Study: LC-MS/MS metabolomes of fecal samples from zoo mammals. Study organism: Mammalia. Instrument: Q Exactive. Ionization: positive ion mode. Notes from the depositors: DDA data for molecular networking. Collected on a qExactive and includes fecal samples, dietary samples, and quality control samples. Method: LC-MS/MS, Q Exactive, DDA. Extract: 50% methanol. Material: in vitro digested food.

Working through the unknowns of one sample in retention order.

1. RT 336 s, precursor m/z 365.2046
strong (>30%): 365.204 [precursor]
medium (5-30%): 347.194 [C17H28N2NaO4+ loss of H2O] 263.137 [C12H20N2NaO3+ loss of C5H10O2]
weak (<5%): 321.214 [C16H30N2NaO3+ loss of CO2] 185.042 [C6H10NaO5+ loss of C11H20N2] 203.052 92.083 333.859 133.007 237.916 83.100
Annotation?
Ion formula probably C17H30N2NaO5+. Estimated probability 0.63.

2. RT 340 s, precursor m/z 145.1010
strong (>30%): 145.101 [precursor]
medium (5-30%): 121.966 105.070 [C8H9+ loss of C3H4] 117.070 [C9H9+ loss of C2H4] 130.078 [C10H10+•] 103.054 [C8H7+ loss of C3H6]
weak (<5%): 129.070 [C10H9+ loss of CH4] 62.929 143.086 91.054 [C7H7+ loss of C4H6] 122.019 103.956 104.057 99.044 128.062 115.054 90.020
Best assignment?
The ion is C11H13+. Estimated probability 1.00.

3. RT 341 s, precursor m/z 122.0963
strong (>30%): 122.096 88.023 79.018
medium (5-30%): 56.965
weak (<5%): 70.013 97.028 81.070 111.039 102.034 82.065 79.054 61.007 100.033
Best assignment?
Ion formula probably C8H12N+. May be an in-source fragment. Much of the strong signal is not assigned to this ion.

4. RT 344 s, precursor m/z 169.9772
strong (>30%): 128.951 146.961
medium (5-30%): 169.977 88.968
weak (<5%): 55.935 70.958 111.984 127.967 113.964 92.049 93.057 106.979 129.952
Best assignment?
Likely inorganic or metal-containing ion. Estimated probability 0.80.

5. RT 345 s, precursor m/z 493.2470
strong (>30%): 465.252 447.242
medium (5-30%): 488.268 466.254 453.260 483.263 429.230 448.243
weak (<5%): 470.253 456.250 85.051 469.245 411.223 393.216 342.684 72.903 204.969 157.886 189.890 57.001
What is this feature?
Losses from the precursor: CO to 465.252, CH2O2 to 447.242. No formula scored well. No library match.

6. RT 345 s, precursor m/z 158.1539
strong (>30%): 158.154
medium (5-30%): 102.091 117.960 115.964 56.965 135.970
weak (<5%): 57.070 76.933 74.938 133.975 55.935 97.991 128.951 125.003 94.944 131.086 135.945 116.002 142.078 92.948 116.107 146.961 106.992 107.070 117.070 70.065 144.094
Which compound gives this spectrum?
The ion is C9H20NO+. A better scan would help confirm this.

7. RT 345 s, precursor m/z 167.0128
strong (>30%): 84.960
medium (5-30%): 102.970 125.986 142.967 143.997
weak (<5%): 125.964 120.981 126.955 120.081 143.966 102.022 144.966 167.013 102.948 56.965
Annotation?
Likely inorganic or metal-containing ion. Estimated probability 0.80.

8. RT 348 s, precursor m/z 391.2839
strong (>30%): 355.263 [C24H35O2+ loss of 2 H2O]
medium (5-30%): 337.253 [C24H33O+ loss of 3 H2O] 309.259 149.023 [C8H5O3+] 213.164 [C16H21+ loss of C8H18O4] 245.153 [C16H21O2+ loss of C8H18O2] 319.242 [C24H31+ loss of H8O4] 163.148 [C12H19+] 161.132 [C12H17+] 259.169 [C17H23O2+ loss of C7H16O2] 147.117 [C11H15+] 145.101 [C11H13+] 199.148 [C15H19+ loss of C9H20O4] 241.194 [C18H25+ loss of C6H14O4] 159.117 [C12H15+] 135.117 [C10H15+]
weak (<5%): 356.267 149.132 [C11H17+] 109.101 [C8H13+] 391.282 [precursor] 227.179 [C17H23+ loss of C7H16O4] 191.107 [C12H15O2+] 95.085 107.085 215.178 193.122 181.123 227.143
Which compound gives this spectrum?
C24H39O4+; most likely C24H38O4 as [M+H]+. No structure assigned. Class: Steroids and steroid derivatives. Estimated probability 0.80.
Possible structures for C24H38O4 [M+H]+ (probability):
- 3alpha,12beta-Dihydroxy-5beta-chol-9(11)-en-24-oic Acid, CC(CCC(=O)O)C1CCC2C3CCC4CC(O)CCC4(C)C3=CC(O)C12C, p=0.15
- 3beta-Hydroxy-11-oxo-5beta-cholan-24-oic Acid, CC(CCC(=O)O)C1CCC2C3CCC4CC(O)CCC4(C)C3C(=O)CC12C, p=0.08
- 3alpha,7beta-Dihydroxy-5beta-chol-22-en-24-oic Acid, CC(C=CC(=O)O)C1CCC2C3C(O)CC4CC(O)CCC4(C)C3CCC12C, p=0.06
- 7beta-Hydroxy-12-oxo-5beta-cholan-24-oic Acid, CC(CCC(=O)O)C1CCC2C3C(O)CC4CCCCC4(C)C3CC(=O)C12C, p=0.05
- 3beta,6beta-Dihydroxychol-4-en-24-oic Acid, CC(CCC(=O)O)C1CCC2C3CC(O)C4=CC(O)CCC4(C)C3CCC12C, p=0.04
- other, p=0.62

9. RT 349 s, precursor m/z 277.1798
strong (>30%): 235.169 [C15H23O2+ loss of C2H2O] 277.180 [precursor]
medium (5-30%): 213.922 224.124 233.130 236.173 215.119 57.070 [C4H9+] 236.939 81.070 [C6H9+ loss of C11H16O3]
weak (<5%): 231.933 201.922 179.107 206.114 224.940 237.151 242.134 177.127 213.079 225.128 183.912 93.070
Best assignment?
Ion formula probably C17H25O3+. A better scan would help confirm this. Estimated probability 0.87.
Possible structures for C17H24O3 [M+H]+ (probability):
- (2,6-ditert-butyl-4-formylphenyl) acetate, CC(=O)Oc1c(C(C)(C)C)cc(C=O)cc1C(C)(C)C, p=0.08
- C=C(C)Cc1c(O)cc(C(C)(C)C)c(OC(C)=O)c1C, p=0.05
- (4-methyl-2-octanoylphenyl) acetate, CCCCCCCC(=O)c1cc(C)ccc1OC(C)=O, p=0.03
- other, p=0.84

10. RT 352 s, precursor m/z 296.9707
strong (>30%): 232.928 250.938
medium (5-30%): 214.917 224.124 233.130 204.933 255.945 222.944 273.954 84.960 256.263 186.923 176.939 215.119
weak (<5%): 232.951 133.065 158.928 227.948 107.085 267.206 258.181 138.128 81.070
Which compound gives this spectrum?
Likely inorganic or metal-containing ion. Estimated probability 0.80.

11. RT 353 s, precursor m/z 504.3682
strong (>30%): 132.102 [C6H14NO2+] 337.252 86.096 [C5H12N+] 319.243
medium (5-30%): 209.133 [C16H17+] 214.144 [C11H20NO3+] 468.348 [C30H46NO3+ loss of 2 H2O] 213.164 [C16H21+] 227.142 [C16H19O+] 227.179 [C17H23+] 199.148 [C15H19+] 229.158 [C16H21O+]
weak (<5%): 320.245 338.254 427.194 241.194 [C18H25+] 295.241 223.148 237.164 241.159 295.206 85.065 96.922 201.164 255.175 107.086 119.086 185.132
Which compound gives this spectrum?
[M+H-H2O]+ of C30H51NO6; probably Leucocholic acid, CC(C)CC(NC(=O)CCC(C)C1CCC2C3C(O)CC4CC(O)CCC4(C)C3CC(O)C12C)C(=O)O or a near isomer. Estimated probability 0.73.

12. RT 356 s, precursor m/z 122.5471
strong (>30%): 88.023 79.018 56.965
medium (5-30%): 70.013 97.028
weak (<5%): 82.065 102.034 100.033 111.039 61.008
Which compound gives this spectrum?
No formula scored well. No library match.

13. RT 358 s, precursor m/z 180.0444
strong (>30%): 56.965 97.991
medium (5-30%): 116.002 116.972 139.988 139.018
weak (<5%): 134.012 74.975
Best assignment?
Probably not a sample metabolite as such: calcium adduct ion, CaC6H10N3O+. Estimated probability 0.94.

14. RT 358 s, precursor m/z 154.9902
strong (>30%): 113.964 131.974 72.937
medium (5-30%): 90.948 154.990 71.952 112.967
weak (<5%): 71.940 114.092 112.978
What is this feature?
Likely inorganic or metal-containing ion. Estimated probability 0.80.

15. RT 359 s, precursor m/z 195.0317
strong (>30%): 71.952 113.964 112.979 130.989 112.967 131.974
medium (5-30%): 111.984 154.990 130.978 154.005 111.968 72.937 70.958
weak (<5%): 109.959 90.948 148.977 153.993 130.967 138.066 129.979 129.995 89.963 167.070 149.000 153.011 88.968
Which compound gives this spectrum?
Likely inorganic or metal-containing ion. Estimated probability 0.80.

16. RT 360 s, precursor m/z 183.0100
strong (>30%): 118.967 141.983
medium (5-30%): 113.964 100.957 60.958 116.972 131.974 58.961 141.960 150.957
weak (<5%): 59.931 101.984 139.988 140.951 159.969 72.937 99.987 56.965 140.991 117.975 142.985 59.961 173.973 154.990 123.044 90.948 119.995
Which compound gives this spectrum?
Likely inorganic or metal-containing ion. Estimated probability 0.80.

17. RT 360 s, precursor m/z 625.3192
strong (>30%): 437.215 [C21H34NaO8+ loss of C9H16O4] 211.094 [C9H16NaO4+] 625.319 [precursor]
medium (5-30%): 227.128 [C12H19O4+] 189.112 [C9H17O4+] 438.218
weak (<5%): 125.096 415.231 381.177 97.102 249.110 350.255 481.271 314.909 84.097 342.228 191.008
What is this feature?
Ion formula probably C30H50NaO12+.

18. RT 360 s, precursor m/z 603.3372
strong (>30%): 227.128 [C12H19O4+] 189.112 [C9H17O4+] 125.096 [C8H13O+]
medium (5-30%): 397.221 [C21H33O7+] 97.101 [C7H13+] 153.091 [C9H13O2+] 415.232 [C21H35O8+ loss of C9H16O4] 171.101 [C9H15O3+] 245.138 [C12H21O5+] 305.172
weak (<5%): 379.213 107.085 456.897 404.200 444.725 56.079 63.910 67.054
Best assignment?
Ion formula probably C30H51O12+.

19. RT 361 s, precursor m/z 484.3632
strong (>30%): 413.305 [C27H41O3+ loss of H9NO3]
medium (5-30%): 431.315 [C27H43O4+ loss of 2 H2O + NH3] 414.307
weak (<5%): 241.195 367.299 227.180 215.178 64.000 51.032
Identity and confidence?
[M+NH4]+ of C27H46O6; probably CC(CCCC(CO)C(=O)O)C1CCC2C3C(O)CC4CC(O)CCC4(C)C3CC(O)C12C or a near isomer. Estimated probability 0.83.
Possible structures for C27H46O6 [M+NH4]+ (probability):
- CC(CCC(O)C(C)C(=O)O)C1CCC2C3C(O)CC4CC(O)CCC4(C)C3CC(O)C12C, p=0.29
- CC(CCCC(C)(O)C(=O)O)C1CCC2C3C(O)CC4CC(O)CCC4(C)C3CC(O)C12C, p=0.09
- CC(CC(O)CC(C)C1CCC2C3C(O)CC4CC(O)CCC4(C)C3CC(O)C12C)C(=O)O, p=0.08
- CC(CCCC(C)C1CCC2C3C(O)C(O)C4CC(O)CCC4(C)C3CC(O)C12C)C(=O)O, p=0.07
- CC(CCCC(CO)C(=O)O)C1CCC2C3C(O)CC4CC(O)CCC4(C)C3CC(O)C12C, p=0.05
- other, p=0.42
